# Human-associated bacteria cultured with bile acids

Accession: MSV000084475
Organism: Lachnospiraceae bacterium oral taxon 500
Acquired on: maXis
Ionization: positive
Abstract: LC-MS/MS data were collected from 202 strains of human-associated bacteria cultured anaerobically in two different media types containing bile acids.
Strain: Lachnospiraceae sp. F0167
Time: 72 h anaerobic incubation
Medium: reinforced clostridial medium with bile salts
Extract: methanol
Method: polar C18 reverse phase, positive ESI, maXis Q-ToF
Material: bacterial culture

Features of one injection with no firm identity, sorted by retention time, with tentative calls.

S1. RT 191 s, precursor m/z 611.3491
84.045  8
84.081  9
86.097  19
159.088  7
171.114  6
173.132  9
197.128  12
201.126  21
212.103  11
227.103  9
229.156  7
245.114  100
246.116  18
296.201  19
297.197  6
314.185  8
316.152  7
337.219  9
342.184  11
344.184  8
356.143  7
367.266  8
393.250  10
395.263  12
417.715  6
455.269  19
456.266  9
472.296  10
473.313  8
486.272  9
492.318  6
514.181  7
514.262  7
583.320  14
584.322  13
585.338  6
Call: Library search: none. Formula: undetermined. Losses from the precursor: C2H4 to 583.320. Small ions: 173.132 C13H17+, 86.097 C5H12N+, 84.081 C5H10N+, 84.045 C4H6NO+. Possible markers: 86.097 (leucine or isoleucine immonium).

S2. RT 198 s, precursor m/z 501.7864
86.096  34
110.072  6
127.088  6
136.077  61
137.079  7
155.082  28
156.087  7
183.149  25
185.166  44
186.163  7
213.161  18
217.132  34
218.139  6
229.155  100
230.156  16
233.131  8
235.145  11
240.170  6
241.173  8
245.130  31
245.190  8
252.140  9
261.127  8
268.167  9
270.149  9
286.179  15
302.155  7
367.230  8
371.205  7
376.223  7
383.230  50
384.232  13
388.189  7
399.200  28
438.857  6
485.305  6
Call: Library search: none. Formula: undetermined. Small ions: 136.077 C8H10NO+, 127.088 C6H11N2O+, 86.096 C5H12N+. Possible markers: 136.077 (tyrosine immonium), 86.096 (leucine or isoleucine immonium).

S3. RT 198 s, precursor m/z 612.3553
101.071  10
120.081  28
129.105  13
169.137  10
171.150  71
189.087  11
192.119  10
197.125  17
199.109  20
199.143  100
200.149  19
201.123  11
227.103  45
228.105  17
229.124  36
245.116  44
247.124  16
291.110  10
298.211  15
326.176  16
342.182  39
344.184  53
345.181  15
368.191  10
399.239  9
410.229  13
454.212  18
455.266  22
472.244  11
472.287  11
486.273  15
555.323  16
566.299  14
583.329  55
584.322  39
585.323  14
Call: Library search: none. Formula: undetermined. Losses from the precursor: C2H4 to 584.322. Small ions: 171.150 C9H19N2O+, 120.081 C8H10N+, 101.071 C4H9N2O+. Possible markers: 120.081 (phenylalanine immonium).

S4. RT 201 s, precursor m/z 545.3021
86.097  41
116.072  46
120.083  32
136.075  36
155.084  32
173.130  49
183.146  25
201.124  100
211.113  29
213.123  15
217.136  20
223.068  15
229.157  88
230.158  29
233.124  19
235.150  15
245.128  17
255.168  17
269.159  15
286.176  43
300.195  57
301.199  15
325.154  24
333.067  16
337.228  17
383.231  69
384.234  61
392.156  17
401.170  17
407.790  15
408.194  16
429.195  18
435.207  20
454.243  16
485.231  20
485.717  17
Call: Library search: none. Formula: undetermined. Small ions: 116.072 C5H10NO2+, 86.097 C5H12N+. Possible markers: 86.097 (leucine or isoleucine immonium).

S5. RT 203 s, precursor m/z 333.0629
84.958  6
91.052  12
103.052  8
108.057  6
120.082  8
130.066  89 <C9H8N+>
131.091  10
149.012  8
152.038  8 <C4H10NO3S+ loss of C8H4N3NaO>
159.076  11
167.078  8
170.059  7
172.049  6 <C7H7N3NaO+ loss of C5H7NO3S>
174.061  13
177.049  12 <C9H9N2S+ loss of C3H5N2NaO4>
183.087  13
194.026  13
196.934  8
202.080  7
213.018  6
224.932  11
229.916  7
230.047  12
232.059  9
233.069  7
268.013  8
271.060  15
277.046  6
285.107  7
290.939  7
293.147  9
311.044  6
315.104  11
321.110  7
324.023  7
333.062  100 <C12H14N4NaO4S+ (precursor)>
Call: [M+Na]+ of C12H14N4O4S; best candidate, uncertain: Sulfadimethoxine, COc1cc(NS(=O)(=O)c2ccc(N)cc2)nc(OC)n1. Another ion of the same compound would help confirm this. Estimated probability 0.51.

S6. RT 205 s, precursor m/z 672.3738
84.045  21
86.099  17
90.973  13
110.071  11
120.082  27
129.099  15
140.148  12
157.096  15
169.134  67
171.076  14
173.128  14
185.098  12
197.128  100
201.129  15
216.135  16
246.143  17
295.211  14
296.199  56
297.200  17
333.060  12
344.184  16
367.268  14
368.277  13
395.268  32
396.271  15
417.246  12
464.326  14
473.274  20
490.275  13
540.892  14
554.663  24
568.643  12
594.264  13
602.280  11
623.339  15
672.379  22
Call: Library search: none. Formula: undetermined. Small ions: 171.076 C7H11N2O3+, 169.134 C9H17N2O+, 120.082 C8H10N+, 84.045 C4H6NO+. Possible markers: 120.082 (phenylalanine immonium), 84.045 (glutamate or glutamine fragment).

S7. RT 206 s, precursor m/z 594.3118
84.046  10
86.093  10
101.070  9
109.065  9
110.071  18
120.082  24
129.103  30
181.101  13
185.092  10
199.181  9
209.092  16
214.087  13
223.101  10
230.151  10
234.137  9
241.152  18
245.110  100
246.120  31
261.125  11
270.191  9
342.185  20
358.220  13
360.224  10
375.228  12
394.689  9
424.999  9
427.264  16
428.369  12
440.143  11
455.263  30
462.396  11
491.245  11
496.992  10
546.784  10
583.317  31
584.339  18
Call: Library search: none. Formula: undetermined. Small ions: 129.103 C6H13N2O+, 101.070 C4H9N2O+.

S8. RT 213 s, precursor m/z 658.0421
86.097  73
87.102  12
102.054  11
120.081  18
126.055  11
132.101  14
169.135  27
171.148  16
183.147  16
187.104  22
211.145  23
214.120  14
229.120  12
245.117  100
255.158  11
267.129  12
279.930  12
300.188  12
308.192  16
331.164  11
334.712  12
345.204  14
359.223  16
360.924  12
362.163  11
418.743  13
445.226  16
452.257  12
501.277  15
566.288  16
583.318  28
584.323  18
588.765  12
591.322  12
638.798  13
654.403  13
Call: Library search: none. Formula: undetermined. Small ions: 120.081 C8H10N+, 86.097 C5H12N+. Possible markers: 120.081 (phenylalanine immonium), 86.097 (leucine or isoleucine immonium).

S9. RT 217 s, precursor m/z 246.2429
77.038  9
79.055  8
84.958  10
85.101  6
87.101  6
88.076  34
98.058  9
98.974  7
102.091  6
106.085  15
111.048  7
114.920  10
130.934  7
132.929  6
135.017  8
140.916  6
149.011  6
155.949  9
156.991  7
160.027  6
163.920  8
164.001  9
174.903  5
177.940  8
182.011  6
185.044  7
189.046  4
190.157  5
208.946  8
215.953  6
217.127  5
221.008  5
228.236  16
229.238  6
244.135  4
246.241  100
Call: The ion is C14H32NO2+.

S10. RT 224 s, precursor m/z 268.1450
116.003  9
123.984  8
130.999  14
140.070  10
144.082  12
147.954  9
149.014  12
156.893  8
167.075  6
169.988  8
172.953  6
178.935  9
181.052  8
194.098  9
194.905  10
200.932  12
210.891  9
223.083  8
223.116  8
227.003  11
229.044  9
234.094  6
240.113  6 <C14H14N3O+ loss of C2H4>
243.017  7
247.057  9
250.950  8
251.117  100 <C16H15N2O+ loss of NH3>
253.128  9
268.148  8 <C16H18N3O+ (precursor)>
Call: C16H18N3O+; most likely C16H17N3O as [M+H]+. No structure assigned. Estimated probability 0.78.

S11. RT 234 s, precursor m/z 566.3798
84.044  12 <C4H6NO+>
110.072  14 <C5H8N3+>
115.088  10
121.082  11
159.046  13
159.078  9
174.952  13
177.126  15 <C10H15N3+•>
196.949  9
211.070  17
270.189  10
283.244  13 <C21H31+>
284.117  9
285.158  9
306.233  9
323.134  11
337.253  41
350.134  11
365.032  10
379.013  10
400.232  11 <C20H34NO7+ loss of C10H18N2>
401.249  10
415.799  11
430.863  12
446.983  11
453.178  9
455.999  9
457.908  13
458.865  9
472.862  9
485.247  9
487.368  10
495.320  100 <C30H43N2O4+ loss of H9NO3>
496.328  33 <C27H46NO7+ loss of C3H6N2>
513.325  9
534.729  11
Call: Tentative composition C30H52N3O7+. Estimated probability 0.57.

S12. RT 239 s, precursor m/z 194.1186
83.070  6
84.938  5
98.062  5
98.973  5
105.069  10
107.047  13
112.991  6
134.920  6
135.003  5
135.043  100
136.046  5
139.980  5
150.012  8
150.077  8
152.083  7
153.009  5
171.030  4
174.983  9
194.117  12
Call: The ion is C11H16NO2+. This scan alone may not settle the call.

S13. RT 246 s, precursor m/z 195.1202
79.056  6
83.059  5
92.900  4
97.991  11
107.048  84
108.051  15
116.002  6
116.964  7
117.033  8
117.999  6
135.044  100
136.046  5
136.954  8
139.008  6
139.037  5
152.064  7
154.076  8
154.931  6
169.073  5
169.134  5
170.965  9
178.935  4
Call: Tentative composition C11H16NO2+. The selected precursor is its M+1 isotope peak.

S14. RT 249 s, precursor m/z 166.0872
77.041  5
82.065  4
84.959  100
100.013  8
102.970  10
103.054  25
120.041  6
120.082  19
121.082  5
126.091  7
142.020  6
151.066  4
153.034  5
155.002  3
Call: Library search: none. Formula: undetermined. Losses from the precursor: CH2O2 to 120.082. Small ions: 103.054 C8H7+.

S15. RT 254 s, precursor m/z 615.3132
107.085  7 <C8H11+>
120.012  8 <C3H6NO2S+>
122.027  29 <C3H8NO2S+>
133.099  6
135.117  8 <C10H15+>
151.983  17 <C2H2NO7+>
152.988  7
159.118  6
178.001  10
185.130  6
195.027  8
199.150  8
204.069  6 <C8H14NO3S+>
214.165  7
215.179  16 <C16H23+>
229.156  12 <C11H21N2O3+>
241.033  100
242.034  7
243.029  8
245.188  8 <C12H25N2O3+>
297.219  17 <C16H29N2O3+>
319.245  8 <C21H35S+>
321.255  22 <C19H33N2O2+>
322.259  15 <C16H36NO5+>
337.254  20
339.267  49 <C24H35O+>
340.271  15
458.270  30
460.288  10 <C27H42NO3S+ loss of C3H9NO4S>
461.286  6
579.289  89
580.297  39
581.284  8
597.304  32 <C30H49N2O6S2+ loss of H2O>
598.310  8
615.313  24 <C30H51N2O7S2+ (precursor)>
Call: C30H51N2O7S2+; most likely C30H50N2O7S2 as [M+H]+. No structure assigned. Likely class: Steroids and steroid derivatives. Estimated probability 0.89.
Possible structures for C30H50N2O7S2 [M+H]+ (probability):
CC(CCC(=O)NC(CSSCC(N)C(=O)O)C(=O)O)C1CCC2C3CCC4CC(O)CCC4(C)C3CC(O)C12C (in silico), p=0.23
something else, p=0.77

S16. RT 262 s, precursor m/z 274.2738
84.957  1
85.101  1 <C6H13+ loss of C10H23NO2>
88.077  18 <C4H10NO+ loss of C12H26O>
89.078  2
90.078  2
98.098  1
102.091  5 <C5H12NO+ loss of C11H24O>
106.087  14 <C4H12NO2+ loss of C12H24>
110.103  1
112.989  1
121.080  1
125.019  2
131.003  1
135.056  1
140.919  2
143.063  1
148.895  1
155.087  2
165.035  1
175.019  1
187.150  1
187.930  2
195.093  2
198.225  1
206.050  1
212.237  1 <C14H30N+ loss of C2H6O2>
212.953  1
226.950  1
230.244  1
246.060  2
250.937  1
256.264  13 <C16H34NO+ loss of H2O>
257.269  3
258.268  1
265.045  1
274.274  100 <C16H36NO2+ (precursor)>
Call: [M+H]+ of C16H35NO2; a weak lead is Lauryldiethanolamine, CCCCCCCCCCCCN(CCO)CCO or something close to it. Likely class: Organonitrogen compounds. Estimated probability 0.56.
Possible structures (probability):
Lauryldiethanolamine, CCCCCCCCCCCCN(CCO)CCO as [M+H]+, p=0.56
Palmitic acid, CCCCCCCCCCCCCCCC(=O)O as [M+NH4]+, p=0.14
something else, p=0.30
